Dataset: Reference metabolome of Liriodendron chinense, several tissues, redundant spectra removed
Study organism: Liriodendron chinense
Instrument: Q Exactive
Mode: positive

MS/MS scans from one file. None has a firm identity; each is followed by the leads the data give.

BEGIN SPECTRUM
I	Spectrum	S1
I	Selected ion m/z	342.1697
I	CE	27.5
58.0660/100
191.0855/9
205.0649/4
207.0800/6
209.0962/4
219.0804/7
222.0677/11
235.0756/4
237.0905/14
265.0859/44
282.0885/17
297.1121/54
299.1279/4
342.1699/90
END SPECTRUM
Losses from the precursor: C2H7N to 297.1121. Fragment formulas: 297.1121 C18H17O4+, 265.0859 C17H13O3+, 237.0905 C16H13O2+, 58.0660 C3H8N+. Composition C20H24NO4+; not identified further. Likely class: Aporphines.
Candidates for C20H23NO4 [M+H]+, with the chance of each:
- Magnoflorine, COc1cc2c3c(c1[O-])-c1c(ccc(OC)c1O)CC3[N+](C)(C)CC2, p=0.30
- not listed, p=0.70

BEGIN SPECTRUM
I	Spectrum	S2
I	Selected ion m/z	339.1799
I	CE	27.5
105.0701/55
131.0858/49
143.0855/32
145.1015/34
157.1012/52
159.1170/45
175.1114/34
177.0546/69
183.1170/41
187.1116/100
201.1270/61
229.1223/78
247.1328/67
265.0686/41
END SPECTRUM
Losses from the precursor: C6H12O6 to 159.1170. Peaks explained: 247.1328 C15H19O3+, 229.1223 C15H17O2+, 201.1270 C14H17O+, 187.1116 C13H15O+, 177.0546 C10H9O3+, 105.0701 C8H9+. C18H27O6+; most likely C18H26O6 as [M+H]+. No structure assigned.
Candidates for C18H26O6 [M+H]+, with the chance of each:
- COCC1C(=O)OC2C1C(OC(C)=O)CC(C)=CCCC1(C)OC21, p=0.21
- not listed, p=0.79

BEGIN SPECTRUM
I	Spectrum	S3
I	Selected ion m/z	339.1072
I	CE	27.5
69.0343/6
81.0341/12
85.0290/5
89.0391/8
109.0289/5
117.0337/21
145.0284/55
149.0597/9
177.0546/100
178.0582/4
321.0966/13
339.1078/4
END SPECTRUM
Losses from the precursor: H2O to 321.0966, C6H10O5 to 177.0546. Peaks explained: 177.0546 C10H9O3+, 145.0284 C9H5O2+, 117.0337 C8H5O+. [M+H-H2O]+ of C16H20O9; a weak lead is HY-N2723, COc1cc(C=CC(=O)OCC2OC(O)C(O)C(O)C2O)ccc1O or something close to it. Likely class: Cinnamic acids and derivatives.
Candidates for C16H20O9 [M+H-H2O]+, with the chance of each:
- HY-N2723, COc1cc(C=CC(=O)OCC2OC(O)C(O)C(O)C2O)ccc1O, p=0.19
- Feruloyl Hexoside, COc1cc(C=CC(=O)OC2OC(CO)C(O)C(O)C2O)ccc1O, p=0.14
- not listed, p=0.67

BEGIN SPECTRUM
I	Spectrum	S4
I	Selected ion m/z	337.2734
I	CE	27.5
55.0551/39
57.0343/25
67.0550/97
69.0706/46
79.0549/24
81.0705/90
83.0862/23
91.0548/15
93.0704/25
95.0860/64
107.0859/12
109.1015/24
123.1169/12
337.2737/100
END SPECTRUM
Main product ions: 81.0705 C6H9+, 67.0550 C5H7+. Likely the lipid MG 18:2 (C21H38O4, [M+H-H2O]+).

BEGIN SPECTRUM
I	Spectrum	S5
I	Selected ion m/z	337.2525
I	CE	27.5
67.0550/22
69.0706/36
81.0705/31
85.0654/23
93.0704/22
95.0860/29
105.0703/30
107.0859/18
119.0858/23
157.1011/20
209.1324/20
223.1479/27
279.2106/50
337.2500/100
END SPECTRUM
By mass alone: 119.0858 C9H11+, 105.0703 C8H9+, 95.0860 C7H11+.

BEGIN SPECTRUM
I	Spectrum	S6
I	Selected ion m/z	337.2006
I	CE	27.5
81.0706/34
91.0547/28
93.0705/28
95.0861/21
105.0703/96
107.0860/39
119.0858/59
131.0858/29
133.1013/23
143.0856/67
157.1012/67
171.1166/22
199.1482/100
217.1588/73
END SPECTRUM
Assigned ions: 199.1482 C15H19+, 105.0703 C8H9+. C19H29O5+; most likely C19H28O5 as [M+H]+. No structure assigned.

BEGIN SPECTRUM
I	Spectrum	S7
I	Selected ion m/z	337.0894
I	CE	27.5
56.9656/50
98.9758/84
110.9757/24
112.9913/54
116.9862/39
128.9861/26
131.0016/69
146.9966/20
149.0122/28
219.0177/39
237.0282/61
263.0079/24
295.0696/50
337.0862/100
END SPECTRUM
Probably not a sample metabolite as such: calcium adduct ion, CaC8H22N2O8Na+.

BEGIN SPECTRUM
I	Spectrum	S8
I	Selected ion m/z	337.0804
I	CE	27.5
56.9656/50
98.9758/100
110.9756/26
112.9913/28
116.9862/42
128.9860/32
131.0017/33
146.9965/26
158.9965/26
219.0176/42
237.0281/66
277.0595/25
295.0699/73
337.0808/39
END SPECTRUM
Probably not a sample metabolite as such: calcium adduct ion, CaC11H21O9+.

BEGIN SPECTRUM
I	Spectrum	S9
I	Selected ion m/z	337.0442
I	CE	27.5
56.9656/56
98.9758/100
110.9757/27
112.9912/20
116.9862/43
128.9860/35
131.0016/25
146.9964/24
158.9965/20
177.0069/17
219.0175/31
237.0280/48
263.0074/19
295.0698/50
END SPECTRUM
Probably not a sample metabolite as such: calcium adduct ion, CaC10H17O10+.

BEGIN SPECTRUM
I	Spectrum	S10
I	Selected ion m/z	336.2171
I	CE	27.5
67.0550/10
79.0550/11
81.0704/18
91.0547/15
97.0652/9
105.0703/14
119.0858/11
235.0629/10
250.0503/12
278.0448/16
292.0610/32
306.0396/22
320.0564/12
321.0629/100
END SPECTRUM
Peaks explained: 119.0858 C9H11+, 105.0703 C8H9+, 91.0547 C7H7+, 81.0704 C6H9+, 79.0550 C6H7+, 67.0550 C5H7+. Best ion formula, uncertain: C19H30NO4+.

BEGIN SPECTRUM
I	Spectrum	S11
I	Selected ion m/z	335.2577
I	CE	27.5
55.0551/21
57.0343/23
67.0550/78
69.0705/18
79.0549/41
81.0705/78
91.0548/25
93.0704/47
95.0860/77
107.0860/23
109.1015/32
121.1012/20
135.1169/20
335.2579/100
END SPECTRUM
Fragment formulas: 81.0705 C6H9+, 67.0550 C5H7+. Tentatively the lipid MG 18:3 (C21H36O4, [M+H-H2O]+).

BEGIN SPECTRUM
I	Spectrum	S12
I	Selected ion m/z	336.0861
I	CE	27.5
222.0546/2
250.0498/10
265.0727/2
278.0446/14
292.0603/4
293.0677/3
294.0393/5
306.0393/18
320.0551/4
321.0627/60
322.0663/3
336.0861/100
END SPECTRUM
Fragment formulas: 320.0551 C18H10NO5+, 292.0603 C17H10NO4+, 250.0498 C15H8NO3+. Best ion formula, uncertain: C19H14NO5+.

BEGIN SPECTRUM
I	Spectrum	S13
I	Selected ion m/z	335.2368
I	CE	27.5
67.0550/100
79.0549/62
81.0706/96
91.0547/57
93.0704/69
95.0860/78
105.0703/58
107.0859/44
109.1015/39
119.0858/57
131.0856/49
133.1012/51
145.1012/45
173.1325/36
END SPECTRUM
Best ion formula, uncertain: C24H31O+. This spectrum alone may not be enough to confirm it.

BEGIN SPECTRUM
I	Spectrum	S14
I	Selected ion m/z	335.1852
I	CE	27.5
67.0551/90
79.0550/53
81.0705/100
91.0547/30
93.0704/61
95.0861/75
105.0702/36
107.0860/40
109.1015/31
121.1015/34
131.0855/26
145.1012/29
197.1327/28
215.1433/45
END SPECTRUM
Best ion formula, uncertain: C19H27O5+. This spectrum alone may not be enough to confirm it.
Candidates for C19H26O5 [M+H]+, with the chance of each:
- Methyl nortricycloalternarate, COC(=O)CCC(C)C1=CCC2(C)OC3=C(CC12)C(=O)CCC3O, p=0.11
- not listed, p=0.89

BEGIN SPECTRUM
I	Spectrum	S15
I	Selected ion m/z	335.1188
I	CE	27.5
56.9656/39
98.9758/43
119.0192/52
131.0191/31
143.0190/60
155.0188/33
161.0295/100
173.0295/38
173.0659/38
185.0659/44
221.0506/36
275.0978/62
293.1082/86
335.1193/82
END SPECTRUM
Losses from the precursor: C2H2O to 293.1082, C2H4O2 to 275.0978, C6H10O5 to 173.0659.

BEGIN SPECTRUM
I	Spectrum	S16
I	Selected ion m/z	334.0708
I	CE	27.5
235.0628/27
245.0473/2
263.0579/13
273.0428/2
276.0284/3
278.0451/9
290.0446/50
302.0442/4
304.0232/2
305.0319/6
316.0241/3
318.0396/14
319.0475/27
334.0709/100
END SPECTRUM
Tentative formulas, best first: C19H12NO5+ 0.86.

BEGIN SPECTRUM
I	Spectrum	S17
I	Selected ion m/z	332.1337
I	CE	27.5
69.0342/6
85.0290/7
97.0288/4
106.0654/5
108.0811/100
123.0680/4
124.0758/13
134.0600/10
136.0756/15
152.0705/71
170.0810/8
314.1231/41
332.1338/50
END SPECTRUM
Losses from the precursor: H2O to 314.1231, C6H12O6 to 152.0705. [M+H]+ of C14H21NO8; a weak lead is Pyridoxine + O-Hex, Cc1ncc(COC2OC(CO)C(O)C(O)C2O)c(CO)c1O or something close to it. Likely class: Pyridines and derivatives.
Candidates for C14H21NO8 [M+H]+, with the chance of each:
- Pyridoxine + O-Hex, Cc1ncc(COC2OC(CO)C(O)C(O)C2O)c(CO)c1O, p=0.24
- Cc1ncc(COCC2OC(O)C(O)C(O)C2O)c(CO)c1O, p=0.06
- Cc1ncc(COC2(CO)OC(CO)C(O)C2O)c(CO)c1O, p=0.04
- not listed, p=0.66

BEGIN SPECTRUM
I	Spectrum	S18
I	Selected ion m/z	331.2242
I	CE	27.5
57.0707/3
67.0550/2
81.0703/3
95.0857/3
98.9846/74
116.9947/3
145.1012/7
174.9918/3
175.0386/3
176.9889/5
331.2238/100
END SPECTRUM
Tentative formulas, best first: C19H32NaO3+ 0.27.

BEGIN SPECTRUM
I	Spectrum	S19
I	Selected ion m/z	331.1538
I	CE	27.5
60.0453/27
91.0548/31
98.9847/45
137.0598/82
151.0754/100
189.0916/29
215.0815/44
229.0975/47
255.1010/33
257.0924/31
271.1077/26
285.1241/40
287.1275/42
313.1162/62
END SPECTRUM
Main product ions: 287.1275 C17H19O4+, 151.0754 C9H11O2+, 137.0598 C8H9O2+. C19H23O5+; most likely C19H22O5 as [M+H]+. No structure assigned.

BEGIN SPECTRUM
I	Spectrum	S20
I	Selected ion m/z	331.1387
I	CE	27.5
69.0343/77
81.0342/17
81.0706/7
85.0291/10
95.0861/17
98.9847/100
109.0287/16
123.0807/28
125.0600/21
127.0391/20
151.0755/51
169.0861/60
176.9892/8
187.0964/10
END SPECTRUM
Losses from the precursor: C6H10O5 to 169.0861, C6H12O6 to 151.0755. Fragment formulas: 169.0861 C9H13O3+, 69.0343 C4H5O+. Composition C15H23O8+; not identified further.

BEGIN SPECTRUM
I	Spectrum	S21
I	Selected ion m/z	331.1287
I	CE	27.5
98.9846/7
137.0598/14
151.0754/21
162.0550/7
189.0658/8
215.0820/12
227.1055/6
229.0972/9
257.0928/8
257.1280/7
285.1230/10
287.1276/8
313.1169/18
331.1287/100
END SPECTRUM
Losses from the precursor: CH2O2 to 285.1230, C2H2O3 to 257.1280. Fragments: 285.1230 C16H17N2O3+, 257.0928 C14H13N2O3+, 229.0972 C13H13N2O2+, 215.0820 C12H11N2O2+, 151.0754 C9H11O2+, 137.0598 C8H9O2+. Best ion formula, uncertain: C17H19N2O5+.

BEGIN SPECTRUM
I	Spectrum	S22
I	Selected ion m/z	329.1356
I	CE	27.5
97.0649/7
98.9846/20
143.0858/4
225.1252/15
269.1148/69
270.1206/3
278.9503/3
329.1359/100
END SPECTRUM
Losses from the precursor: C2H4O2 to 269.1148. Peaks explained: 269.1148 C15H18NaO3+, 225.1252 C14H18NaO+, 143.0858 C11H11+, 97.0649 C6H9O+. C17H22NaO5+; most likely C17H22O5 as [M+Na]+. No structure assigned.
Candidates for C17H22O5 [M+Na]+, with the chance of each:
- C=C1C(=O)OC2CC3(C)OC3CCC(C)=CC(OC(C)=O)C12, p=0.20
- Arnicolide A, CC(=O)OC1C2C(CC(C)C3C=CC(=O)C31C)OC(=O)C2C, p=0.10
- Xanthinin, C=C1C(=O)OC2CC(C)C(C(CC(C)=O)OC(C)=O)=CCC12, p=0.08
- not listed, p=0.62

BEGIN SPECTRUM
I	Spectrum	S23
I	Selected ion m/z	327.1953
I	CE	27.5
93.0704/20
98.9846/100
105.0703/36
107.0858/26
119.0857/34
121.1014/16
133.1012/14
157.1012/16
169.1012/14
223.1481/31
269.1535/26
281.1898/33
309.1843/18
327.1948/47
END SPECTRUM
Losses from the precursor: H2O to 309.1843, CH2O2 to 281.1898. Composition C21H27O3+; not identified further.

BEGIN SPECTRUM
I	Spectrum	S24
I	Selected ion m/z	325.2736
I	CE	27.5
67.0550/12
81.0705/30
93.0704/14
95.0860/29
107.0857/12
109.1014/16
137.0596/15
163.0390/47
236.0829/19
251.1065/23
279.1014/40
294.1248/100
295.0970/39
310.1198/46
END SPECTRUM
Fragment formulas: 109.1014 C8H13+, 95.0860 C7H11+, 81.0705 C6H9+. C20H37O3+; most likely C20H36O3 as [M+H]+. No structure assigned. Much of the strong signal is not assigned to this ion.

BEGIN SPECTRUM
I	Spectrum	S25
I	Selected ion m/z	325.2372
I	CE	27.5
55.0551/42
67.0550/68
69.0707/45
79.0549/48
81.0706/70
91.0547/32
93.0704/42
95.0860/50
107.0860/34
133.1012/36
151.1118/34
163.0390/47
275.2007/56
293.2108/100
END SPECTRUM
Losses from the precursor: CH4O to 293.2108. Assigned ions: 293.2108 C18H29O3+, 81.0706 C6H9+, 67.0550 C5H7+. C19H33O4+; most likely C19H32O4 as [M+H]+. No structure assigned.

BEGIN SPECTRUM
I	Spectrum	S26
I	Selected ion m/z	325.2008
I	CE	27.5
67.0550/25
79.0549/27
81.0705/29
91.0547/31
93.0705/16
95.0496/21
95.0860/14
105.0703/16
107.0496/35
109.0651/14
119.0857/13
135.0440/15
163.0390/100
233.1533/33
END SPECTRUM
Fragments: 163.0390 C9H7O3+, 107.0496 C7H7O+. C18H29O5+; most likely C18H28O5 as [M+H]+. No structure assigned.

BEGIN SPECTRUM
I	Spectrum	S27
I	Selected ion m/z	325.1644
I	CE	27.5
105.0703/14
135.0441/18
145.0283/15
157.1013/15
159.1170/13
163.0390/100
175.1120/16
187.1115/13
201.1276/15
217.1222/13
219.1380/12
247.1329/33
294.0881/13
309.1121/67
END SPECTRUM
Fragments: 247.1329 C15H19O3+, 163.0390 C9H7O3+. C17H25O6+; most likely C17H24O6 as [M+H]+. No structure assigned.

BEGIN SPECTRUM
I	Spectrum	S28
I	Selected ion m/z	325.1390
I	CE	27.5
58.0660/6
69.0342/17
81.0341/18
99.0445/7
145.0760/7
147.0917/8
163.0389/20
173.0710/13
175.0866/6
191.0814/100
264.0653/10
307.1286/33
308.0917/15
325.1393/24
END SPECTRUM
Losses from the precursor: H2O to 307.1286. [M+H]+ of C15H20N2O6, probably Quinoxalinedione + 2Methyl +, Cc1cc2[nH]c(=O)c(=O)n(CC(O)C(O)C(O)CO)c2cc1C. Likely class: Diazanaphthalenes.
Candidates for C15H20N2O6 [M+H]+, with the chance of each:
- Quinoxalinedione + 2Methyl +, Cc1cc2[nH]c(=O)c(=O)n(CC(O)C(O)C(O)CO)c2cc1C, p=0.75
- not listed, p=0.25

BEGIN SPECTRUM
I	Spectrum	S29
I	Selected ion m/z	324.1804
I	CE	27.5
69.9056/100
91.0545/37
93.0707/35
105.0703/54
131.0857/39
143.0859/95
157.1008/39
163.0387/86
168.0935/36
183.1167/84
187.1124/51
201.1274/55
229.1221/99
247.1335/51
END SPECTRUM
Composition C17H26NO5+; not identified further. Likely class: Prenol lipids.
